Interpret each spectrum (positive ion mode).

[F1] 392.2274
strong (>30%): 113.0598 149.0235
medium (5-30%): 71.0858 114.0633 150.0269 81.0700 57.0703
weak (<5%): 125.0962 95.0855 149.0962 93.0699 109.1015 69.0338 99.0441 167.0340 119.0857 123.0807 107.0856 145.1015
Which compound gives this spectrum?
[M+NH4]+ of C18H30O8; best candidate, uncertain: C=C(C)C(=O)OCCOCCOCCOCCOCCOC(=O)C(=C)C. It comes off at 4.3 min.
Possible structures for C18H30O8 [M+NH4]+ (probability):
  C=C(C)C(=O)OCCOCCOCCOCCOCCOC(=O)C(=C)C: 0.69
  other: 0.31
Peak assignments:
  m/z 57.0703 C4H9+
  m/z 69.0338 C4H5O+
  m/z 71.0858 C5H11+
  m/z 81.0700 C6H9+
  m/z 93.0699 C7H9+
  m/z 95.0855 C7H11+
  m/z 109.1015 C8H13+
  m/z 113.0598 C6H9O2+
  m/z 125.0962 C8H13O+
  m/z 149.0235 C8H5O3+
  m/z 149.0962 C10H13O+

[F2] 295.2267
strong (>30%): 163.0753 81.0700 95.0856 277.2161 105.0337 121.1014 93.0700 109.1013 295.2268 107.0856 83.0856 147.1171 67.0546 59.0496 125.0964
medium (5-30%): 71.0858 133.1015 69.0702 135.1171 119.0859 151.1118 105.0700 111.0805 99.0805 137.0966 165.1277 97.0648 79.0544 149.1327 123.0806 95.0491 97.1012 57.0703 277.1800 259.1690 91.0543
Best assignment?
Ion formula C18H31O3+; adduct and structure open. It comes off at 4.2 min.
Peak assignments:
  m/z 57.0703 C4H9+
  m/z 59.0496 C3H7O+
  m/z 67.0546 C5H7+
  m/z 69.0702 C5H9+
  m/z 71.0858 C5H11+
  m/z 79.0544 C6H7+
  m/z 81.0700 C6H9+
  m/z 83.0856 C6H11+
  m/z 91.0543 C7H7+
  m/z 93.0700 C7H9+
  m/z 95.0491 C6H7O+
  m/z 95.0856 C7H11+
  m/z 97.0648 C6H9O+
  m/z 97.1012 C7H13+
  m/z 99.0805 C6H11O+
  m/z 105.0337 C7H5O+
  m/z 105.0700 C8H9+
  m/z 107.0856 C8H11+
  m/z 109.1013 C8H13+
  m/z 111.0805 C7H11O+
  m/z 119.0859 C9H11+
  m/z 121.1014 C9H13+
  m/z 123.0806 C8H11O+
  m/z 125.0964 C8H13O+
  m/z 133.1015 C10H13+
  m/z 135.1171 C10H15+
  m/z 137.0966 C9H13O+
  m/z 147.1171 C11H15+
  m/z 149.1327 C11H17+
  m/z 151.1118 C10H15O+
  m/z 165.1277 C11H17O+
  m/z 277.2161 C18H29O2+
  m/z 295.2268 C18H31O3+ (precursor)

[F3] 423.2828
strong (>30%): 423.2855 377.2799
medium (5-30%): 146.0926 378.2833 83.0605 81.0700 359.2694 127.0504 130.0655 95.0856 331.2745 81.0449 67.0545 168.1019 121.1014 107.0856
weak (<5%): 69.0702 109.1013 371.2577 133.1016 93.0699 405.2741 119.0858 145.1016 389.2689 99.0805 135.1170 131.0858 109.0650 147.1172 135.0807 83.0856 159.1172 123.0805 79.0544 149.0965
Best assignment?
Low-mass fragments fit 146.0926 C5H12N3O2+, 133.1016 C10H13+, 130.0655 C9H8N+, 127.0504 C5H7N2O2+, 121.1014 C9H13+, 119.0858 C9H11+, 109.1013 C8H13+, 107.0856 C8H11+, 95.0856 C7H11+, 93.0699 C7H9+, 83.0605 C4H7N2+, 81.0700 C6H9+, 81.0449 C4H5N2+, 69.0702 C5H9+, 67.0545 C5H7+. It comes off at 4.3 min.

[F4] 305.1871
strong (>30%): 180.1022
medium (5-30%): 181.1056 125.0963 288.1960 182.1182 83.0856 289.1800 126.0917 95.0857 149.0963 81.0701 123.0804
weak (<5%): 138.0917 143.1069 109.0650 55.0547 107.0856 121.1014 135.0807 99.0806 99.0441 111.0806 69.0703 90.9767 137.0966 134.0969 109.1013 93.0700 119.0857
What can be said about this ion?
Low-mass fragments fit 149.0963 C10H13O+, 126.0917 C7H12NO+, 125.0963 C8H13O+, 123.0804 C8H11O+, 95.0857 C7H11+, 83.0856 C6H11+, 81.0701 C6H9+. It comes off at 4.2 min.

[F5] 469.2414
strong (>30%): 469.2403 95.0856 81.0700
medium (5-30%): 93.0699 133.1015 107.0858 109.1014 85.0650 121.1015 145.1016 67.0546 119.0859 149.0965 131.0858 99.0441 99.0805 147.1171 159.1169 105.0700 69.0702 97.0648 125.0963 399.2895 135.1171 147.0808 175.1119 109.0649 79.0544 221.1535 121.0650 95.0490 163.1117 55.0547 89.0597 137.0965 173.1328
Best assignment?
C22H38NaO9+; most likely C22H38O9 as [M+Na]+. No structure assigned. A better scan would help confirm this. It comes off at 4.3 min.
Peak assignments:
  m/z 55.0547 C4H7+
  m/z 67.0546 C5H7+
  m/z 69.0702 C5H9+
  m/z 79.0544 C6H7+
  m/z 81.0700 C6H9+
  m/z 85.0650 C5H9O+
  m/z 89.0597 C4H9O2+
  m/z 93.0699 C7H9+
  m/z 95.0490 C6H7O+
  m/z 95.0856 C7H11+
  m/z 97.0648 C6H9O+
  m/z 99.0441 C5H7O2+
  m/z 99.0805 C6H11O+
  m/z 105.0700 C8H9+
  m/z 107.0858 C8H11+
  m/z 109.0649 C7H9O+
  m/z 109.1014 C8H13+
  m/z 119.0859 C9H11+
  m/z 121.0650 C8H9O+
  m/z 121.1015 C9H13+
  m/z 125.0963 C8H13O+
  m/z 131.0858 C10H11+
  m/z 133.1015 C10H13+
  m/z 135.1171 C10H15+
  m/z 137.0965 C9H13O+
  m/z 145.1016 C11H13+
  m/z 147.0808 C10H11O+
  m/z 147.1171 C11H15+
  m/z 149.0965 C10H13O+
  m/z 159.1169 C12H15+
  m/z 163.1117 C11H15O+
  m/z 173.1328 C13H17+
  m/z 175.1119 C12H15O+
  m/z 221.1535 C14H21O2+
  m/z 469.2403 C22H38NaO9+ (precursor)

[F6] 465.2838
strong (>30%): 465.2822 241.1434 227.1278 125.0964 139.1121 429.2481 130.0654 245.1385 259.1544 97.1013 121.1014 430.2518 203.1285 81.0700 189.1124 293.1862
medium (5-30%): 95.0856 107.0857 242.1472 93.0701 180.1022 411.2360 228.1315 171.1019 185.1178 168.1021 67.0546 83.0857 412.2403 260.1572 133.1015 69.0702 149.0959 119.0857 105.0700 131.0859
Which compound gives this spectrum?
Low-mass fragments fit 171.1019 C9H15O3+, 168.1021 C9H14NO2+, 149.0959 C10H13O+, 139.1121 C9H15O+, 133.1015 C10H13+, 131.0859 C10H11+, 130.0654 C9H8N+, 125.0964 C8H13O+, 121.1014 C9H13+, 119.0857 C9H11+, 107.0857 C8H11+, 105.0700 C8H9+, 97.1013 C7H13+, 95.0856 C7H11+, 93.0701 C7H9+, 83.0857 C6H11+, 81.0700 C6H9+, 69.0702 C5H9+, 67.0546 C5H7+. It comes off at 4.2 min.

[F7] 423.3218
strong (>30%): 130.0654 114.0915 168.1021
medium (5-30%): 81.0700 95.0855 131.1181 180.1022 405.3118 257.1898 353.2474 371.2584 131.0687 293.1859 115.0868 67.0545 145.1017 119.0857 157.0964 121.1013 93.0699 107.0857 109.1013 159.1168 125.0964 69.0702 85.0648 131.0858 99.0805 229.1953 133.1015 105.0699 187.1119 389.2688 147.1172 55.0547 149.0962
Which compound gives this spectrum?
Tentative composition C24H43N2O4+. A better scan would help confirm this. It comes off at 4.2 min.
Peak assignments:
  m/z 55.0547 C4H7+
  m/z 67.0545 C5H7+
  m/z 69.0702 C5H9+
  m/z 81.0700 C6H9+
  m/z 85.0648 C5H9O+
  m/z 93.0699 C7H9+
  m/z 95.0855 C7H11+
  m/z 99.0805 C6H11O+
  m/z 105.0699 C8H9+
  m/z 107.0857 C8H11+
  m/z 109.1013 C8H13+
  m/z 114.0915 C6H12NO+
  m/z 115.0868 C5H11N2O+
  m/z 119.0857 C9H11+
  m/z 121.1013 C9H13+
  m/z 125.0964 C8H13O+
  m/z 130.0654 C9H8N+
  m/z 131.0858 C10H11+
  m/z 131.1181 C6H15N2O+
  m/z 133.1015 C10H13+
  m/z 145.1017 C11H13+
  m/z 147.1172 C11H15+
  m/z 149.0962 C10H13O+
  m/z 157.0964 C7H13N2O2+
  m/z 159.1168 C12H15+
  m/z 168.1021 C9H14NO2+
  m/z 180.1022 C10H14NO2+
  m/z 187.1119 C13H15O+
  m/z 229.1953 C17H25+
  m/z 293.1859 C16H25N2O3+
  m/z 405.3118 C24H41N2O3+

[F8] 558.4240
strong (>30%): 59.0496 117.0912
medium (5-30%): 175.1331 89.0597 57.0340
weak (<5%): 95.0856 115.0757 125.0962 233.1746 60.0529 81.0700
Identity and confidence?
Low-mass fragments fit 117.0912 C6H13O2+, 89.0597 C4H9O2+, 59.0496 C3H7O+, 57.0340 C3H5O+. It comes off at 4.2 min.

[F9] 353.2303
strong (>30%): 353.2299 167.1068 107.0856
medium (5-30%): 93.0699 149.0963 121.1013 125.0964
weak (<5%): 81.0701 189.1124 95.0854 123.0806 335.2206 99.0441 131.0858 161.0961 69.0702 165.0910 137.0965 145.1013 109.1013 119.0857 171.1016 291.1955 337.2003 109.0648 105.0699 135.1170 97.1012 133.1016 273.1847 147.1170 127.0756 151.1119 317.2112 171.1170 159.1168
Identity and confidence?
A weak lead: FA 18:1;O3, C18H34O5, [M+Na]+. A better scan would help confirm this. It comes off at 4.3 min.
Peak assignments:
  m/z 69.0702 C5H9+
  m/z 81.0701 C6H9+
  m/z 93.0699 C7H9+
  m/z 95.0854 C7H11+
  m/z 97.1012 C7H13+
  m/z 99.0441 C5H7O2+
  m/z 105.0699 C8H9+
  m/z 107.0856 C8H11+
  m/z 109.0648 C7H9O+
  m/z 109.1013 C8H13+
  m/z 119.0857 C9H11+
  m/z 121.1013 C9H13+
  m/z 123.0806 C8H11O+
  m/z 125.0964 C8H13O+
  m/z 127.0756 C7H11O2+
  m/z 131.0858 C10H11+
  m/z 133.1016 C10H13+
  m/z 135.1170 C10H15+
  m/z 137.0965 C9H13O+
  m/z 145.1013 C11H13+
  m/z 147.1170 C11H15+
  m/z 149.0963 C10H13O+
  m/z 151.1119 C10H15O+
  m/z 159.1168 C12H15+
  m/z 161.0961 C11H13O+
  m/z 165.0910 C10H13O2+
  m/z 167.1068 C10H15O2+
  m/z 171.1016 C9H15O3+
  m/z 171.1170 C13H15+
  m/z 189.1124 C9H17O4+
  m/z 335.2206 C18H32NaO4+
  m/z 353.2299 C18H34NaO5+ (precursor)

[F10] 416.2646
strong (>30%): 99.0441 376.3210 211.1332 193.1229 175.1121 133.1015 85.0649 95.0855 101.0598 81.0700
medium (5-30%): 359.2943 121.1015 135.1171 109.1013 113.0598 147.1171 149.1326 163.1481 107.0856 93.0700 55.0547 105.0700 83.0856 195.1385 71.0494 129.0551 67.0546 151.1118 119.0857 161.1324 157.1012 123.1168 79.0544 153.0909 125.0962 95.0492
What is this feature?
C21H38NO7+; most likely C21H34O7 as [M+NH4]+. No structure assigned. A better scan would help confirm this. It comes off at 4.3 min.
Peak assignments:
  m/z 55.0547 C4H7+
  m/z 67.0546 C5H7+
  m/z 71.0494 C4H7O+
  m/z 79.0544 C6H7+
  m/z 81.0700 C6H9+
  m/z 83.0856 C6H11+
  m/z 85.0649 C5H9O+
  m/z 93.0700 C7H9+
  m/z 95.0492 C6H7O+
  m/z 95.0855 C7H11+
  m/z 99.0441 C5H7O2+
  m/z 101.0598 C5H9O2+
  m/z 105.0700 C8H9+
  m/z 107.0856 C8H11+
  m/z 109.1013 C8H13+
  m/z 113.0598 C6H9O2+
  m/z 119.0857 C9H11+
  m/z 121.1015 C9H13+
  m/z 123.1168 C9H15+
  m/z 125.0962 C8H13O+
  m/z 129.0551 C6H9O3+
  m/z 133.1015 C10H13+
  m/z 135.1171 C10H15+
  m/z 147.1171 C11H15+
  m/z 149.1326 C11H17+
  m/z 151.1118 C10H15O+
  m/z 153.0909 C9H13O2+
  m/z 157.1012 C12H13+
  m/z 161.1324 C12H17+
  m/z 163.1481 C12H19+
  m/z 175.1121 C12H15O+
  m/z 193.1229 C12H17O2+
  m/z 195.1385 C12H19O2+
  m/z 211.1332 C12H19O3+

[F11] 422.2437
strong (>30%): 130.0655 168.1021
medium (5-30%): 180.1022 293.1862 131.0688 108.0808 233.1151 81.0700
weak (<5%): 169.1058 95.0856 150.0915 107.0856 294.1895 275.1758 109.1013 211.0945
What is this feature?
C25H32N3O3+; most likely C25H31N3O3 as [M+H]+. No structure assigned. It comes off at 4.3 min.
Peak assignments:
  m/z 81.0700 C6H9+
  m/z 95.0856 C7H11+
  m/z 108.0808 C7H10N+
  m/z 130.0655 C9H8N+
  m/z 150.0915 C9H12NO+
  m/z 168.1021 C9H14NO2+
  m/z 180.1022 C10H14NO2+
  m/z 293.1862 C16H25N2O3+

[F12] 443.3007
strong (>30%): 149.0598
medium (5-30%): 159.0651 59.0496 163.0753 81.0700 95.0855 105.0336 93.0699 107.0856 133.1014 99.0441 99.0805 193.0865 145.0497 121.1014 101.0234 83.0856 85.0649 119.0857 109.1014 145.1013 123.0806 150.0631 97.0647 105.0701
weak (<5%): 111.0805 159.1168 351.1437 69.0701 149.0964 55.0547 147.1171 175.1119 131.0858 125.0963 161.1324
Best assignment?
Tentative composition C24H43O7+. A better scan would help confirm this. It comes off at 4.2 min.
Peak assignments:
  m/z 55.0547 C4H7+
  m/z 59.0496 C3H7O+
  m/z 69.0701 C5H9+
  m/z 81.0700 C6H9+
  m/z 83.0856 C6H11+
  m/z 85.0649 C5H9O+
  m/z 93.0699 C7H9+
  m/z 95.0855 C7H11+
  m/z 97.0647 C6H9O+
  m/z 99.0441 C5H7O2+
  m/z 99.0805 C6H11O+
  m/z 101.0234 C4H5O3+
  m/z 105.0336 C7H5O+
  m/z 105.0701 C8H9+
  m/z 107.0856 C8H11+
  m/z 109.1014 C8H13+
  m/z 111.0805 C7H11O+
  m/z 119.0857 C9H11+
  m/z 121.1014 C9H13+
  m/z 123.0806 C8H11O+
  m/z 125.0963 C8H13O+
  m/z 131.0858 C10H11+
  m/z 133.1014 C10H13+
  m/z 145.0497 C6H9O4+
  m/z 145.1013 C11H13+
  m/z 147.1171 C11H15+
  m/z 149.0598 C9H9O2+
  m/z 149.0964 C10H13O+
  m/z 159.0651 C7H11O4+
  m/z 159.1168 C12H15+
  m/z 161.1324 C12H17+
  m/z 163.0753 C10H11O2+
  m/z 175.1119 C12H15O+
  m/z 193.0865 C11H13O3+

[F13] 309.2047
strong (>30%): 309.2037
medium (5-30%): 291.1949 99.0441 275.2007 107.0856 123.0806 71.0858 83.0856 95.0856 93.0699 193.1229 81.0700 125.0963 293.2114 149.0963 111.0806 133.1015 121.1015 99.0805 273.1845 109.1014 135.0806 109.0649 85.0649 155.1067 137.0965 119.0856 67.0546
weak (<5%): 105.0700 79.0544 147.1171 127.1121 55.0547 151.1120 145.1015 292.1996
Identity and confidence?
Neutral losses: H2O to 291.1949, 2 H2O to 273.1845. Low-mass fragments fit 155.1067 C9H15O2+, 151.1120 C10H15O+, 149.0963 C10H13O+, 147.1171 C11H15+, 145.1015 C11H13+, 137.0965 C9H13O+, 135.0806 C9H11O+, 133.1015 C10H13+, 127.1121 C8H15O+, 125.0963 C8H13O+, 123.0806 C8H11O+, 121.1015 C9H13+, 119.0856 C9H11+, 111.0806 C7H11O+, 109.1014 C8H13+, 109.0649 C7H9O+, 107.0856 C8H11+, 105.0700 C8H9+, 99.0805 C6H11O+, 99.0441 C5H7O2+, 95.0856 C7H11+, 93.0699 C7H9+, 85.0649 C5H9O+, 83.0856 C6H11+, 81.0700 C6H9+, 79.0544 C6H7+, 71.0858 C5H11+, 67.0546 C5H7+, 55.0547 C4H7+. It comes off at 4.2 min.

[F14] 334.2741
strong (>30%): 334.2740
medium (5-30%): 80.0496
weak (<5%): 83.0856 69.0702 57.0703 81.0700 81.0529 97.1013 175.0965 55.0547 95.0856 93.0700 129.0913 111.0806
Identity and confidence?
[M]+ of C21H36NO2; probably 16-pyridin-1-ium-1-ylhexadecanoic acid, O=C(O)CCCCCCCCCCCCCCC[n+]1ccccc1 or a near isomer. It comes off at 4.3 min.
Possible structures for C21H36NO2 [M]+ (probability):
  16-pyridin-1-ium-1-ylhexadecanoic acid, O=C(O)CCCCCCCCCCCCCCC[n+]1ccccc1: 0.72
  other: 0.28
Peak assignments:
  m/z 57.0703 C4H9+
  m/z 69.0702 C5H9+
  m/z 80.0496 C5H6N+
  m/z 81.0700 C6H9+
  m/z 83.0856 C6H11+
  m/z 97.1013 C7H13+
  m/z 334.2740 C21H36NO2+ (precursor)

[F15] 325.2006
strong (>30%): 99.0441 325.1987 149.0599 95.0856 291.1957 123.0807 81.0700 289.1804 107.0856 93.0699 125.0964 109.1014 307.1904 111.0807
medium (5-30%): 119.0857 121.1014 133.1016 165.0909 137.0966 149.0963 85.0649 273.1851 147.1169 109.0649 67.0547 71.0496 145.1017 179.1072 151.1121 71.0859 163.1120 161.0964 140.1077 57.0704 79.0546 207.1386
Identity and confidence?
Neutral losses: H2O to 307.1904, 2 H2O to 289.1804. Low-mass fragments fit 163.1120 C11H15O+, 151.1121 C10H15O+, 149.0963 C10H13O+, 147.1169 C11H15+, 145.1017 C11H13+, 137.0966 C9H13O+, 133.1016 C10H13+, 125.0964 C8H13O+, 123.0807 C8H11O+, 121.1014 C9H13+, 119.0857 C9H11+, 111.0807 C7H11O+, 109.1014 C8H13+, 109.0649 C7H9O+, 107.0856 C8H11+, 99.0441 C5H7O2+, 95.0856 C7H11+, 93.0699 C7H9+, 85.0649 C5H9O+, 81.0700 C6H9+, 79.0546 C6H7+, 71.0859 C5H11+, 71.0496 C4H7O+, 67.0547 C5H7+, 57.0704 C4H9+. It comes off at 4.2 min.

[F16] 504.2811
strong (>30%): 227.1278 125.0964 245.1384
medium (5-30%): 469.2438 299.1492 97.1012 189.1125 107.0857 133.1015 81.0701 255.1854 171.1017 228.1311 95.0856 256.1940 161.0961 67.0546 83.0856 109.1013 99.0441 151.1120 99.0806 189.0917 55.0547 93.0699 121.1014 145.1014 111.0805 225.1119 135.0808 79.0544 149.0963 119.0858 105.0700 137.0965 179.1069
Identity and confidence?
Neutral losses: H2O + NH3 to 469.2438. Low-mass fragments fit 171.1017 C9H15O3+, 151.1120 C10H15O+, 149.0963 C10H13O+, 145.1014 C11H13+, 137.0965 C9H13O+, 135.0808 C9H11O+, 133.1015 C10H13+, 125.0964 C8H13O+, 121.1014 C9H13+, 119.0858 C9H11+, 111.0805 C7H11O+, 109.1013 C8H13+, 107.0857 C8H11+, 105.0700 C8H9+, 99.0806 C6H11O+, 99.0441 C5H7O2+, 97.1012 C7H13+, 95.0856 C7H11+, 93.0699 C7H9+, 83.0856 C6H11+, 81.0701 C6H9+, 79.0544 C6H7+, 67.0546 C5H7+, 55.0547 C4H7+. It comes off at 4.2 min.

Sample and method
Species: Homo sapiens
Instrument: Q Exactive
Study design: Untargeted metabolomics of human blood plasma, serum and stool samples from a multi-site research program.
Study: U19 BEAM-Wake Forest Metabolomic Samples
